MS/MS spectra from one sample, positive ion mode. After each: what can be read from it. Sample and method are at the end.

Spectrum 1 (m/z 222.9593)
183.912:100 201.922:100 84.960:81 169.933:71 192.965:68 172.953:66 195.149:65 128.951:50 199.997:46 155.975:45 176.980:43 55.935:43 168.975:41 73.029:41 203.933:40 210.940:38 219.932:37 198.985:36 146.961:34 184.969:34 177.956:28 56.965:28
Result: Likely inorganic or metal-containing ion. Estimated probability 0.65. Eluted at 0.4 min.

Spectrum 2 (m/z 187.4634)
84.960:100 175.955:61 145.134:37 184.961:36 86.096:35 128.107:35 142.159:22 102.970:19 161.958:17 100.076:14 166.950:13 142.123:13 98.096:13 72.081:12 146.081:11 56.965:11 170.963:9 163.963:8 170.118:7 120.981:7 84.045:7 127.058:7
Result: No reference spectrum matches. No formula scored well. Eluted at 0.4 min.

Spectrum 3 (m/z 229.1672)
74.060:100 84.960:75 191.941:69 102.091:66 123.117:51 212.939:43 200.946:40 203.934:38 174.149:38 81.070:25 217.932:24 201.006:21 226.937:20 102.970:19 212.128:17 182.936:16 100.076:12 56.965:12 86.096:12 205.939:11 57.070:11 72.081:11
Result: Tentative composition C13H22N2Na+. Another ion of the same compound would help confirm this. Much of the strong signal is not assigned to this ion. Eluted at 2.9 min.

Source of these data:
Acquired on: Q Exactive
Study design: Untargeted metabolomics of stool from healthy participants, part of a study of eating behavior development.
Run type: blank
Method: C18 RP-UHPLC, Q Exactive, positive mode
Study: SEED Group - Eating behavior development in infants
